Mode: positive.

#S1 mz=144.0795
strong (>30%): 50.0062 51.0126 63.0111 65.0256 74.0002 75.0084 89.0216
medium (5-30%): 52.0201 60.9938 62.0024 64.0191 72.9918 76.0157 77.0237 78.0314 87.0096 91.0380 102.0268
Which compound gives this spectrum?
Ion formula probably C10H10N+. A better scan would help confirm this. Some main peaks are unassigned, so the spectrum may be mixed. Retention time: 0.9 min.

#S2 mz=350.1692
strong (>30%): 53.0397 [C4H5+] 55.0176 [C3H3O+] 55.0526 [C4H7+] 56.0118 [C2H2NO+] 56.0488 [C3H6N+] 57.0331 [C3H5O+] 58.0650 [C3H8N+] 72.0796 [C4H10N+] 81.0330 [C5H5O+] 98.0957 [C6H12N+] 107.0103 137.0201 [C2H5N2O5+]
medium (5-30%): 77.0378 [C6H5+] 95.0446 98.0592 [C5H8NO+] 109.0284 [C6H5O2+] 119.0313 133.0507 [C5H9O4+]
What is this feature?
Ion formula probably C17H24N3O5+. This ion alone may not settle the call. Estimated probability 0.58. Retention time: 0.9 min.

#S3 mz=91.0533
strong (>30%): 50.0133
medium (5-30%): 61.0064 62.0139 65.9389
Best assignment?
Ion formula probably C7H7+. Estimated probability 0.83. Retention time: 0.9 min.

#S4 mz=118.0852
strong (>30%): 51.0219 [C4H3+]
medium (5-30%): 50.0141 52.0248 54.0310 55.9334 63.0220 63.9415 65.0360 74.0128 90.9027
weak (<5%): 53.9357 56.0471 62.0228 [CH4NO2+] 73.0061
What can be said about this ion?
Composition C5H12NO2+; not identified further. A better scan would help confirm this. Estimated probability 0.96. Retention time: 1.0 min.

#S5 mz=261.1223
strong (>30%): 70.0509 77.0232 [C2H5O3+] 107.0276
medium (5-30%): 51.0119 53.0286 55.0068 57.0083 65.0257 68.0354 71.0530 78.0267 79.0381 [C2H7O3+] 80.0400 91.0362 102.0086 119.0254
weak (<5%): 63.0099 67.9965
What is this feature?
Likely formula C14H16N2O3 ([M+H]+, ion C14H17N2O3+). A better scan would help confirm this. Estimated probability 0.93. Retention time: 1.0 min.
Ranked candidates for C14H16N2O3 [M+H]+: cyclo(Phe-4-Hyp), O=C1C(Cc2ccccc2)N=C(O)C2CC(O)CN12 (31%) | cyclo(-L-Phe-D-6-Hyp), O=C1C(Cc2ccccc2)N=C(O)C2(O)CCCN12 (6%) | CC12CCC(=O)N1C(Cc1ccccc1)C(=O)N2O (6%) | O=C1NC(Cc2ccccc2)C(=O)N2CCC(O)C12 (5%) | none of these (52%)

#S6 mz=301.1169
strong (>30%): 140.0261 167.0331 [C8H7O4+]
medium (5-30%): 113.0189 115.0343 116.0330 [C4H6NO3+] 139.0305 141.0291 151.0288 166.0238 168.0416 169.0472 182.0510 192.0355 193.0421 205.0422 206.0496 221.0311
weak (<5%): 154.0372
Best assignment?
Likely formula C16H16N2O4 ([M+H]+, ion C16H17N2O4+). A better scan would help confirm this. Estimated probability 0.93. Retention time: 1.0 min.
Ranked candidates for C16H16N2O4 [M+H]+: 3,4,5-trihydroxy-1-(9H-pyrido[3,4-b]indol-1-yl)pentan-1-one, O=C(CC(O)C(O)CO)c1nccc2c1[nH]c1ccccc12 (42%) | none of these (58%)

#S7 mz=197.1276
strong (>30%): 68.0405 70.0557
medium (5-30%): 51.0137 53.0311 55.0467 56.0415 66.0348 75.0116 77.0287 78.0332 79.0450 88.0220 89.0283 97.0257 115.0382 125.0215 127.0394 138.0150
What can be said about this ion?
Ion formula probably C10H17N2O2+. A better scan would help confirm this. Some main peaks are unassigned, so the spectrum may be mixed. Retention time: 1.1 min.

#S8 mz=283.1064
strong (>30%): 140.0328 [C6H6NO3+]
medium (5-30%): 52.9790 113.0286 114.0331 115.0401 [C5H7O3+] 117.0390 141.0330 166.0319 167.0415 168.0482 169.0534 192.0440 206.0567
weak (<5%): 107.0356 142.0424 154.0479 [C7H8NO3+] 165.0269 179.0481 [C13H7O+]
Annotation?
Likely formula C16H14N2O3 ([M+H]+, ion C16H15N2O3+). Class: Harmala alkaloids. A better scan would help confirm this. Estimated probability 0.90. Retention time: 1.1 min.

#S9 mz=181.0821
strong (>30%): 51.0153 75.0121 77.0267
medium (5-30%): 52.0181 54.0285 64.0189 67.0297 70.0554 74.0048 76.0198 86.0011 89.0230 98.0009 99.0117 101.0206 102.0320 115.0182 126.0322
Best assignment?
Low-mass fragments fit 89.0230 C3H5O3+, 64.0189 C4H2N+. No confident formula. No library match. Retention time: 1.1 min.

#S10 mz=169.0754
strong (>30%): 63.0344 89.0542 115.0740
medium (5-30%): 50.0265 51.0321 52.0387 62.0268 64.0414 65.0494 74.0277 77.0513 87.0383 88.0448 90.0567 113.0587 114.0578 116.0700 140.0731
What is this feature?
Composition C11H9N2+; not identified further. A better scan would help confirm this. Some main peaks are unassigned, so the spectrum may be mixed. Retention time: 1.1 min.

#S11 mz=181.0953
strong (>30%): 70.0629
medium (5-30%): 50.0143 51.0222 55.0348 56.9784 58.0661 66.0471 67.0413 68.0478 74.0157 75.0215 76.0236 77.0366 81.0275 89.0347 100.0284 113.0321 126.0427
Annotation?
Composition C9H13N2O2+; not identified further. A better scan would help confirm this. Some main peaks are unassigned, so the spectrum may be mixed. Retention time: 1.1 min.

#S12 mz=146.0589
strong (>30%): 50.0016 [C3N+] 51.0107
medium (5-30%): 52.0170 54.0202 62.0001 63.0077 64.0137 65.0199 73.9935 75.0021 75.9967 77.0166 89.0178 91.0352
weak (<5%): 60.9715 90.0196 98.9838 127.0272
Best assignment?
Ion formula probably C9H8NO+. Estimated probability 0.53. Retention time: 1.1 min.

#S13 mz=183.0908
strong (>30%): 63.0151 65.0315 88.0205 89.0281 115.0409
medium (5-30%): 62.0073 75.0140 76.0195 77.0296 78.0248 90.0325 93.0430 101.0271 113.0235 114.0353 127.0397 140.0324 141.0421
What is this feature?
Ion formula probably C12H11N2+. A better scan would help confirm this. Some main peaks are unassigned, so the spectrum may be mixed. Retention time: 1.2 min.

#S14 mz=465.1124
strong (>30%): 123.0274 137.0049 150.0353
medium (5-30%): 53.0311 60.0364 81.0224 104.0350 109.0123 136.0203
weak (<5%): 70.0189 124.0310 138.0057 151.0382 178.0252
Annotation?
Ion formula probably C20H21N2O11+. A better scan would help confirm this. Retention time: 1.2 min.

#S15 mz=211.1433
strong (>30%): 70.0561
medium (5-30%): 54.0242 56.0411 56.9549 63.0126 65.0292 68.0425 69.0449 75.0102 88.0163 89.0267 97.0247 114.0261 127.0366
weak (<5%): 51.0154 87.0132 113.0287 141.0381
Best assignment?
Ion formula probably C11H19N2O2+. A better scan would help confirm this. Some main peaks are unassigned, so the spectrum may be mixed. Retention time: 1.2 min.

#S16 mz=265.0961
strong (>30%): 140.0588 151.0678 205.0895
medium (5-30%): 77.0423 113.0468 114.0438 115.0605 149.0553 152.0658 167.0724 168.0816 [C12H10N+] 177.0716 178.0750 179.0758 190.0843 206.0953 217.0917 218.0981
What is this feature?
Likely formula C16H12N2O2 ([M+H]+, ion C16H13N2O2+). A better scan would help confirm this. Estimated probability 0.81. Retention time: 1.3 min.
Ranked candidates for C16H12N2O2 [M+H]+: Perlolyrine, OCc1ccc(-c2nccc3c2[nH]c2ccccc23)o1 (17%) | none of these (83%)

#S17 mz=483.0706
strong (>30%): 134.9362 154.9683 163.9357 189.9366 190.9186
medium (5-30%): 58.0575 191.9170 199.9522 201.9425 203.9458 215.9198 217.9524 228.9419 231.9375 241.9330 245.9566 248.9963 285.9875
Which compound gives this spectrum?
Reads as inorganic or metal-containing ion. Estimated probability 0.80. Retention time: 1.4 min.

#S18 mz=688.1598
strong (>30%): 60.0442 [C2H6NO+] 137.0233 [C7H5O3+] 150.0537 [C8H8NO2+] 178.0485 [C9H8NO3+] 224.0538 [C10H10NO5+]
medium (5-30%): 123.0416 138.0244 151.0568 157.0614 [C6H9N2O3+]
weak (<5%): 70.0287 136.0384 [C7H6NO2+] 179.0507 206.0410 [C5H8N3O6+] 225.0584 226.0762
Annotation?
Tentatively apo-Enterobactin, O=C(NC(COC(=O)C(COC(=O)C(CO)NC(=O)c1cccc(O)c1O)NC(=O)c1cccc(O)c1O)C(=O)O)c1cccc(O)c1O (C30H29N3O16, [M+H]+). Estimated probability 0.53. Retention time: 1.4 min.
Ranked candidates for C30H29N3O16 [M+H]+: apo-Enterobactin, O=C(NC(COC(=O)C(COC(=O)C(CO)NC(=O)c1cccc(O)c1O)NC(=O)c1cccc(O)c1O)C(=O)O)c1cccc(O)c1O (53%) | none of these (47%)

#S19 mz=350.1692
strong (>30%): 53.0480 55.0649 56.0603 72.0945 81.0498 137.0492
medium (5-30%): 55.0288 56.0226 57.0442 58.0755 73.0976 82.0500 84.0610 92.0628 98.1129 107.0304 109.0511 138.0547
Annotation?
Low-mass fragments fit 57.0442 C2H5N2+, 55.0288 C2H3N2+. No confident formula. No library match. Retention time: 1.5 min.

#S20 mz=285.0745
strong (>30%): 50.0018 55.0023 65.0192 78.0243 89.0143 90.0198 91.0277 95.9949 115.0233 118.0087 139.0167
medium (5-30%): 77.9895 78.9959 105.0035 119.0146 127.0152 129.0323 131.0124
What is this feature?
Composition C16H13O5+; not identified further. A better scan would help confirm this. Some main peaks are unassigned, so the spectrum may be mixed. Retention time: 1.6 min.

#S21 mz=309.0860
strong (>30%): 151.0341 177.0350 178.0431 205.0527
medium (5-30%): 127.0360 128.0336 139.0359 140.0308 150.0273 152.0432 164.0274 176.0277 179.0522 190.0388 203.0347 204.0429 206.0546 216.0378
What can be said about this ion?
Composition C17H13N2O4+; not identified further. A better scan would help confirm this. Some main peaks are unassigned, so the spectrum may be mixed. Retention time: 1.6 min.

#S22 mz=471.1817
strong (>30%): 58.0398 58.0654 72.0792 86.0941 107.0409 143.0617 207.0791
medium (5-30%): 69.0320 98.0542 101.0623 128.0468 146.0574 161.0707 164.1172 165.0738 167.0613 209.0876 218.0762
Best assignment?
Low-mass fragments fit 72.0792 C4H10N+, 58.0654 C3H8N+. No confident formula. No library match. Retention time: 1.7 min.

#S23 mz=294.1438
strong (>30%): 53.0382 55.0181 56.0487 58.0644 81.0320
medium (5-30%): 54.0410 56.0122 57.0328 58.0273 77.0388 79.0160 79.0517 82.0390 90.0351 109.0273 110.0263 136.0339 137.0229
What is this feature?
Formula candidates: C14H20N3O4+ 0.52; C12H25NO5P+ 0.14. The first would be C14H19N3O4 as [M+H]+. Under C14H20N3O4+: fragments: 137.0229 C7H5O3+, 109.0273 C6H5O2+, 90.0351 C6H4N+, 82.0390 C3H4N3+, 77.0388 C6H5+, 58.0644 C3H8N+, 58.0273 C2H4NO+, 57.0328 C3H5O+, 56.0487 C3H6N+, 56.0122 C2H2NO+, 55.0181 C3H3O+, 53.0382 C4H5+. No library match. Retention time: 1.7 min.

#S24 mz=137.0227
strong (>30%): 50.0147 51.0212 [C4H3+] 53.0373 [C4H5+] 55.0174 [C3H3O+] 61.0050 62.0163 63.0173
medium (5-30%): 52.0250 52.9991 54.0081 86.0153
Annotation?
Likely formula C7H4O3 ([M+H]+, ion C7H5O3+). Estimated probability 0.79. Retention time: 1.7 min.
Ranked candidates for C7H4O3 [M+H]+: 2,5-dihydroxybicyclo[4.1.0]hepta-1,3,5-trien-7-one, O=c1c2c(O)ccc(O)c12 (22%) | 2,3-dihydroxybicyclo[4.1.0]hepta-1(6),2,4-trien-7-one, O=c1c2ccc(O)c(O)c12 (9%) | 5,6-dioxocyclohexa-1,3-diene-1-carbaldehyde, O=CC1=CC=CC(=O)C1=O (9%) | O=Cc1ccc(O)c2c1O2 (6%) | none of these (54%)

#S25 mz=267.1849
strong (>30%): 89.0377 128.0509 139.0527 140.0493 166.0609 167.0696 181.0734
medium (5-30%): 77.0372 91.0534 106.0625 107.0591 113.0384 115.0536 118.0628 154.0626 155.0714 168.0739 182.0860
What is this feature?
Reads as calcium adduct ion (CaC14H29NO+). Estimated probability 0.55. Retention time: 1.8 min.

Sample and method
Organism or sample type: Antarctic bacteria
Acquired on: Agilent QTOF
Medium: IMA
Treatment: lipopolysaccharide (LPS)
Dataset: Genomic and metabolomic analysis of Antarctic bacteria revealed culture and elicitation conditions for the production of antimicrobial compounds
Tags: Metabolome, Antarctic, Bacteria
